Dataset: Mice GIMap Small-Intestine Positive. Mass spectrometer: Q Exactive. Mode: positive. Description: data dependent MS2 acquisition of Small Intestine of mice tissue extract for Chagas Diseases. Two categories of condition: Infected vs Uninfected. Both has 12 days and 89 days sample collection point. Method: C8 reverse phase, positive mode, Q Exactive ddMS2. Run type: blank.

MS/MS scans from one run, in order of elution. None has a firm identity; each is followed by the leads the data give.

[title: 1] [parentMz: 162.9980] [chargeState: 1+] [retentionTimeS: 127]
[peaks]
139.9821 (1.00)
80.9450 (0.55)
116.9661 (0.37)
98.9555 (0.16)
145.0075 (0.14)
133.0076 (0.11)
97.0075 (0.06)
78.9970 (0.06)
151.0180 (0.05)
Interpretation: Reads as inorganic or metal-containing ion. A better scan would help confirm this. Estimated probability 0.78.

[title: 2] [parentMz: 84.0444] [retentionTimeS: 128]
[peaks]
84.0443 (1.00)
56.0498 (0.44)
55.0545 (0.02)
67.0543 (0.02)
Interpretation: C4H6NO+; most likely C4H5NO as [M+H]+. No structure assigned. Estimated probability 0.80.
Fragment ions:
m/z 56.0498 C3H6N+ (CO lost)
m/z 84.0443 C4H6NO+ (precursor)

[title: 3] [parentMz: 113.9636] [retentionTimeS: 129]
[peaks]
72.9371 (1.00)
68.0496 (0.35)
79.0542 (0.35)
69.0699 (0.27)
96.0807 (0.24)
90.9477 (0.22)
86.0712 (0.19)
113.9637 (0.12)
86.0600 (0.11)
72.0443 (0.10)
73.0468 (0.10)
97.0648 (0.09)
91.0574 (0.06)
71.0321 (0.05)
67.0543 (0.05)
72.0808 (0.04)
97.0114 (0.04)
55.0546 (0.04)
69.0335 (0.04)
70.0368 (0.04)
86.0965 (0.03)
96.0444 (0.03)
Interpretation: Likely iron adduct ion: FeC2H4NO+. Estimated probability 0.97.

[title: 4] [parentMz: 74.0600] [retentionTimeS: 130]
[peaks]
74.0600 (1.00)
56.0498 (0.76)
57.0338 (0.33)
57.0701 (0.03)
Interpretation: Tentatively Aminoacetone, CC(=O)CN (C3H7NO, [M+H]+). Estimated probability 0.52.
Structure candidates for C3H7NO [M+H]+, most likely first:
Aminoacetone, CC(=O)CN (0.52)
not listed (0.48)
Fragment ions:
m/z 56.0498 C3H6N+ (H2O lost)
m/z 57.0338 C3H5O+ (NH3 lost)
m/z 74.0600 C3H8NO+ (precursor)

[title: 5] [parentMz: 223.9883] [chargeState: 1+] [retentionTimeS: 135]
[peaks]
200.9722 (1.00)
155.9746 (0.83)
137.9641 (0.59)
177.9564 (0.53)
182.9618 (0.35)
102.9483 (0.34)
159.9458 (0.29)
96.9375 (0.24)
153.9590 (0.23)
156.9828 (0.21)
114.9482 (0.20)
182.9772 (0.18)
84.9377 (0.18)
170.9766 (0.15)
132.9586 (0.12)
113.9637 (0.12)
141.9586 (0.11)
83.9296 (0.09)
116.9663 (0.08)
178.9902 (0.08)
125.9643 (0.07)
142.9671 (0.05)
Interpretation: Reads as inorganic or metal-containing ion. Estimated probability 0.80.

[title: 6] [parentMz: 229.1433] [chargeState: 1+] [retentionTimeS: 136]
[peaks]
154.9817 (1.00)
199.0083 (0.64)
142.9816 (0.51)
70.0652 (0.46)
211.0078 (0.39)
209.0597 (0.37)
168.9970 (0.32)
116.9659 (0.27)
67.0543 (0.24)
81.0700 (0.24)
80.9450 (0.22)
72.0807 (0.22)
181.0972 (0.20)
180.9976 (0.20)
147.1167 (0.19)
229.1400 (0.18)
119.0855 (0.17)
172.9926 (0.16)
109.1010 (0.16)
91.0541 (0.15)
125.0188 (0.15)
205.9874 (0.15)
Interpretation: Small ions: 109.1010 C8H13+, 81.0700 C6H9+, 72.0807 C4H10N+, 70.0652 C4H8N+, 67.0543 C5H7+. Often a marker: 70.0652 (proline immonium); isomers are possible.

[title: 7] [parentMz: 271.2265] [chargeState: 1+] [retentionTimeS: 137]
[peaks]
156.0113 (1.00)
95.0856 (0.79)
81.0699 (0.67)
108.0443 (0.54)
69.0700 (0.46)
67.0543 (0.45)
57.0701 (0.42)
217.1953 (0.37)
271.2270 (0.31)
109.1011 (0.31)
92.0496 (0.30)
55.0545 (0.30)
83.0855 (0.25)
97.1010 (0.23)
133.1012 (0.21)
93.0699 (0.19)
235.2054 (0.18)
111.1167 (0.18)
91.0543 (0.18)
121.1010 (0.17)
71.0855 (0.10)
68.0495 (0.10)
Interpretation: Composition C16H31O3+; not identified further. Estimated probability 0.98.
Fragment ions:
m/z 55.0545 C4H7+
m/z 57.0701 C4H9+
m/z 67.0543 C5H7+
m/z 69.0700 C5H9+
m/z 71.0855 C5H11+
m/z 81.0699 C6H9+ (C10H22O3 lost)
m/z 83.0855 C6H11+ (C10H20O3 lost)
m/z 91.0543 C7H7+ (C9H24O3 lost)
m/z 93.0699 C7H9+ (C9H22O3 lost)
m/z 95.0856 C7H11+ (C9H20O3 lost)
m/z 97.1010 C7H13+ (C9H18O3 lost)
m/z 109.1011 C8H13+ (C8H18O3 lost)
m/z 111.1167 C8H15+ (C8H16O3 lost)
m/z 121.1010 C9H13+ (C7H18O3 lost)
m/z 133.1012 C10H13+ (C6H18O3 lost)
m/z 217.1953 C16H25+ (3 H2O lost)
m/z 235.2054 C16H27O+ (2 H2O lost)
m/z 271.2270 C16H31O3+ (precursor)

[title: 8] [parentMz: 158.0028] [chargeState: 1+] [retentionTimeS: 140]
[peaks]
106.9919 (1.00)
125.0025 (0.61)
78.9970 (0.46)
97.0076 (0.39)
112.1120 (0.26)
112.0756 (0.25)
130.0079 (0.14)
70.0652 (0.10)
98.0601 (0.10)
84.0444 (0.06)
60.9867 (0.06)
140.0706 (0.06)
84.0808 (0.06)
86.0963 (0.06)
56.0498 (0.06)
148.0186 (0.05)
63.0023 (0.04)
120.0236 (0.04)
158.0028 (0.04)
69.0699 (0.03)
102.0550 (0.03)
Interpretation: Neutral losses: CO to 130.0079.

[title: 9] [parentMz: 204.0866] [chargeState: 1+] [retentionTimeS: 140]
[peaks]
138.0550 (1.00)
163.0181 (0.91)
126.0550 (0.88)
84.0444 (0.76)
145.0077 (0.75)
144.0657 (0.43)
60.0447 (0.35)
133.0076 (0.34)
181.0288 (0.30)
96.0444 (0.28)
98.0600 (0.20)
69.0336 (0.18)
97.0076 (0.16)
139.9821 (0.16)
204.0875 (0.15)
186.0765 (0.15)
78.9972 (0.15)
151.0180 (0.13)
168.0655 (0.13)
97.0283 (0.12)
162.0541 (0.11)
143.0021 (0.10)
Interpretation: Tentatively N-acetylglucosamine, CC(=O)NC1C(O)OC(CO)C(O)C1O (C8H15NO6, [M+H-H2O]+). Likely class: Organooxygen compounds. Estimated probability 0.56.
Structure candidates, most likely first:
N-acetylglucosamine, CC(=O)NC1C(O)OC(CO)C(O)C1O as [M+H-H2O]+ (0.56)
N-Acetyl-glucopyranosylamine, CC(=O)NC1OC(CO)C(O)C(O)C1O as [M+H-H2O]+ (0.10)
CC1=NC2C(O1)OC(CO)C(O)C2O as [M+H]+ (0.04)
not listed (0.30)
Fragment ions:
m/z 60.0447 C2H6NO+ (C6H8O4 lost)
m/z 69.0336 C4H5O+ (C4H9NO4 lost)
m/z 84.0444 C4H6NO+ (C4H8O4 lost)
m/z 96.0444 C5H6NO+ (C3H8O4 lost)
m/z 97.0283 C5H5O2+ (C3H9NO3 lost)
m/z 98.0600 C5H8NO+ (C3H6O4 lost)
m/z 126.0550 C6H8NO2+ (C2H6O3 lost)
m/z 138.0550 C7H8NO2+ (CH6O3 lost)
m/z 144.0657 C6H10NO3+ (C2H4O2 lost)
m/z 168.0655 C8H10NO3+ (2 H2O lost)
m/z 186.0765 C8H12NO4+ (H2O lost)
m/z 204.0875 C8H14NO5+ (precursor)

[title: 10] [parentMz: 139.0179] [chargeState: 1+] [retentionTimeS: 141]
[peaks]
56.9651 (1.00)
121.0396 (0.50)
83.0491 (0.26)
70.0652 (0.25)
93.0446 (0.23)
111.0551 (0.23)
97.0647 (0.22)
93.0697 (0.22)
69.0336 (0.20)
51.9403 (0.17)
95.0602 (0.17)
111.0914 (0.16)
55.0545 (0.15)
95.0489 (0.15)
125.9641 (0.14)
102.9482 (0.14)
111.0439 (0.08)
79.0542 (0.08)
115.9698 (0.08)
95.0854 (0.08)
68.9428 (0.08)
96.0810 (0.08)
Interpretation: Reads as inorganic or metal-containing ion. A better scan would help confirm this. Estimated probability 0.78.

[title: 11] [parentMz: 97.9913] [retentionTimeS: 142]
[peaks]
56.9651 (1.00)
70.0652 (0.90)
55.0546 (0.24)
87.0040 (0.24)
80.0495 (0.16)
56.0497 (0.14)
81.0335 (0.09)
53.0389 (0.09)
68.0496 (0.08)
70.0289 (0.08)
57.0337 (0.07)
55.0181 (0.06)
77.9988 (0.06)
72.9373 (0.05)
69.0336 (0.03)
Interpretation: Likely magnesium adduct ion: MgC2H4NS+. A better scan would help confirm this. Estimated probability 0.89.

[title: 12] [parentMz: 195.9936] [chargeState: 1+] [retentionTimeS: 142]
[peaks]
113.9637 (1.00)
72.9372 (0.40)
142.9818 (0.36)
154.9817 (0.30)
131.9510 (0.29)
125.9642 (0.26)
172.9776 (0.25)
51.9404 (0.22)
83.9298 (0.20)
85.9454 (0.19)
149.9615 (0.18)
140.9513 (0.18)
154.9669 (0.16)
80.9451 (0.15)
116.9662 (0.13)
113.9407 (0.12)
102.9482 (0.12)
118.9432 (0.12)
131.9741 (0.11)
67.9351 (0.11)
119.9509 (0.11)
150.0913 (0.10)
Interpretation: Reads as inorganic or metal-containing ion. Estimated probability 0.80.

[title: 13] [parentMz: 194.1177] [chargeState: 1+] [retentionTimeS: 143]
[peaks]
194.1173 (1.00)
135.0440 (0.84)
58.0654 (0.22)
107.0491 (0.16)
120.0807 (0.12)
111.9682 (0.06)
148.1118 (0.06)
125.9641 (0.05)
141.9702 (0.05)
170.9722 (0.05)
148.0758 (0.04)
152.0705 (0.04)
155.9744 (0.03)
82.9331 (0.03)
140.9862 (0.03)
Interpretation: Tentatively (4-carboxyphenyl)methyl-trimethylazanium, C[N+](C)(C)Cc1ccc(C(=O)O)cc1 or a related isomer (C11H16NO2, [M]+). Estimated probability 0.51.
Structure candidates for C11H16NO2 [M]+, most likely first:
(4-carboxyphenyl)methyl-trimethylazanium, C[N+](C)(C)Cc1ccc(C(=O)O)cc1 (0.39)
(3-carboxyphenyl)methyl-trimethylazanium, C[N+](C)(C)Cc1cccc(C(=O)O)c1 (0.06)
not listed (0.55)
Fragment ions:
m/z 58.0654 C3H8N+ (C8H8O2 lost)
m/z 107.0491 C7H7O+ (C4H9NO lost)
m/z 120.0807 C8H10N+ (C3H6O2 lost)
m/z 135.0440 C8H7O2+ (C3H9N lost)
m/z 148.0758 C9H10NO+ (C2H6O lost)
m/z 148.1118 C10H14N+ (CH2O2 lost)
m/z 152.0705 C8H10NO2+ (C3H6 lost)
m/z 194.1173 C11H16NO2+ (precursor)

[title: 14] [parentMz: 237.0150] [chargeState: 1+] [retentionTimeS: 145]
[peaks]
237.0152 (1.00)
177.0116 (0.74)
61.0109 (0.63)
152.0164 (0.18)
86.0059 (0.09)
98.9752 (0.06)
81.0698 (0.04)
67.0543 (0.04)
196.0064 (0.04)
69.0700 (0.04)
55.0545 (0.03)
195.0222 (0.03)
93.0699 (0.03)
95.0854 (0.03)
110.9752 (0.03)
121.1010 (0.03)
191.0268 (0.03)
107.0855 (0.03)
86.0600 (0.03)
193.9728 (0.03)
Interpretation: Tentatively 2-(4,5-dihydro-1,3-thiazol-2-yl)-1,3-benzothiazol-6-ol, Oc1ccc2nc(C3=NCCS3)sc2c1 (C10H8N2OS2, [M+H]+). Likely class: Benzothiazoles. Estimated probability 0.51.
Structure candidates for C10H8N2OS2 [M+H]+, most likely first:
2-(4,5-dihydro-1,3-thiazol-2-yl)-1,3-benzothiazol-6-ol, Oc1ccc2nc(C3=NCCS3)sc2c1 (0.51)
2-(4,5-dihydro-1,3-thiazol-2-yl)-1,2-benzothiazol-3-one, O=c1c2ccccc2sn1C1=NCCS1 (0.04)
2-(4,5-dihydro-1,3-thiazol-2-yl)-1,3-benzothiazol-4-ol, Oc1cccc2sc(C3=NCCS3)nc12 (0.04)
not listed (0.41)
Fragment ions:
m/z 61.0109 C2H5S+ (C8H4N2OS lost)
m/z 86.0059 C3H4NS+ (C7H5NOS lost)
m/z 152.0164 C7H6NOS+ (C3H3NS lost)
m/z 177.0116 C8H5N2OS+ (C2H4S lost)
m/z 237.0152 C10H9N2OS2+ (precursor)

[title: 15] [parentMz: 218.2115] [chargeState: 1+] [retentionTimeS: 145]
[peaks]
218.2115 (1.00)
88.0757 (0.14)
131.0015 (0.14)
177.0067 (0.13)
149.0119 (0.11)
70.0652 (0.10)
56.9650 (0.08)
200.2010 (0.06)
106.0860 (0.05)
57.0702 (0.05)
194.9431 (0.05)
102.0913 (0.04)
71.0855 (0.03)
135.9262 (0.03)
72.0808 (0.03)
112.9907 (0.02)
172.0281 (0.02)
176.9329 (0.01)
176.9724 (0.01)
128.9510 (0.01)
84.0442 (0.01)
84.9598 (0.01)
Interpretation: Composition C12H28NO2+; not identified further.

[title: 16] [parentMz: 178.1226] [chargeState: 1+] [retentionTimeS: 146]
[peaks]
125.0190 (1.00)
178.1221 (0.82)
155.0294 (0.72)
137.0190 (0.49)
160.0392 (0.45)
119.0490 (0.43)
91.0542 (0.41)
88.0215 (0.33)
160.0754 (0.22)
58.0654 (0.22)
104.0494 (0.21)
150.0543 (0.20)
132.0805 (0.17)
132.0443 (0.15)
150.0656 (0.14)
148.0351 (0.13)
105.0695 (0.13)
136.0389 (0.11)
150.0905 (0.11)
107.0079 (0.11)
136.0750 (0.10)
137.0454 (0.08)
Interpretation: Composition C11H16NO+; not identified further. A better scan would help confirm this.

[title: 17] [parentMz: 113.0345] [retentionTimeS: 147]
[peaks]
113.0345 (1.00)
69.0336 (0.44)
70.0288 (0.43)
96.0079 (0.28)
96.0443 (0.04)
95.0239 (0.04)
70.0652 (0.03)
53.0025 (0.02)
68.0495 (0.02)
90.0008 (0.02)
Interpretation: Composition C4H5N2O2+; not identified further. Likely class: Diazines. Estimated probability 1.00.
Fragment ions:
m/z 53.0025 C3HO+ (CH4N2O lost)
m/z 70.0288 C3H4NO+ (HNCO lost)
m/z 95.0239 C4H3N2O+ (H2O lost)
m/z 96.0079 C4H2NO2+ (NH3 lost)
m/z 113.0345 C4H5N2O2+ (precursor)

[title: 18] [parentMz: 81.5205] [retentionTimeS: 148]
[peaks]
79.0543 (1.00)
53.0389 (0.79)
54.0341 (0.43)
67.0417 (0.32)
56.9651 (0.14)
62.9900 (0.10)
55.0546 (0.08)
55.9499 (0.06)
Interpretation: Not annotated.

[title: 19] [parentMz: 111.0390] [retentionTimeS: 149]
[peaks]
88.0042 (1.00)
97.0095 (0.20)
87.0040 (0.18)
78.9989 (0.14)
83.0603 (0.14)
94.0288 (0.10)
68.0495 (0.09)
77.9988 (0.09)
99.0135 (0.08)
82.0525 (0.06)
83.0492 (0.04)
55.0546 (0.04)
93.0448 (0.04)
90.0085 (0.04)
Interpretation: Unknown.

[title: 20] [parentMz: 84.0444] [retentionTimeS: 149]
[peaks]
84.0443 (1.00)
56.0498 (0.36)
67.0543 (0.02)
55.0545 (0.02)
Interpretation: C4H6NO+; most likely C4H5NO as [M+H]+. No structure assigned. Estimated probability 0.80.
Fragment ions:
m/z 56.0498 C3H6N+ (CO lost)
m/z 84.0443 C4H6NO+ (precursor)

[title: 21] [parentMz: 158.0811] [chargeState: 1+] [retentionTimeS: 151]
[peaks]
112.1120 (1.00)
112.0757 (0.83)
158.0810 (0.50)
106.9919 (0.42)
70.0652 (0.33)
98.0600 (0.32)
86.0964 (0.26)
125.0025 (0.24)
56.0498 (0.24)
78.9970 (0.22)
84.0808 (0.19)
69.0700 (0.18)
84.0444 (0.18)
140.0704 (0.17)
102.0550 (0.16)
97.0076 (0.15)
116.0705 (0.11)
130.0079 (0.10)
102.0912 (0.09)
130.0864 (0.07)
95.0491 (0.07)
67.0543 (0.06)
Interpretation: Composition C7H12NO3+; not identified further. Estimated probability 1.00.
Fragment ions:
m/z 56.0498 C3H6N+ (C4H6O3 lost)
m/z 67.0543 C5H7+ (C2H5NO3 lost)
m/z 69.0700 C5H9+ (C2H3NO3 lost)
m/z 70.0652 C4H8N+ (C3H4O3 lost)
m/z 84.0444 C4H6NO+ (C3H6O2 lost)
m/z 84.0808 C5H10N+ (C2H2O3 lost)
m/z 86.0964 C5H12N+ (C2O3 lost)
m/z 95.0491 C6H7O+ (CH5NO2 lost)
m/z 98.0600 C5H8NO+ (C2H4O2 lost)
m/z 102.0550 C4H8NO2+ (C3H4O lost)
m/z 102.0912 C5H12NO+ (C2O2 lost)
m/z 112.0757 C6H10NO+ (CH2O2 lost)
m/z 116.0705 C5H10NO2+ (C2H2O lost)
m/z 130.0864 C6H12NO2+ (CO lost)
m/z 140.0704 C7H10NO2+ (H2O lost)
m/z 158.0810 C7H12NO3+ (precursor)

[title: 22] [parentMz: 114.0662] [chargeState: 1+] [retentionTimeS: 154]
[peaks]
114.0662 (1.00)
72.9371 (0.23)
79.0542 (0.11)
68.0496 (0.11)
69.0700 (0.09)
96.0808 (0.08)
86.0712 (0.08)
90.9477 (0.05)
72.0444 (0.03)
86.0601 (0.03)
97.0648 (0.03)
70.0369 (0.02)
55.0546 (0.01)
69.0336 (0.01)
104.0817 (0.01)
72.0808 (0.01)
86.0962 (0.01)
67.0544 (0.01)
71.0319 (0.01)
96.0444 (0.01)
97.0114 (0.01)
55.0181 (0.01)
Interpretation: Composition C4H8N3O+; not identified further.
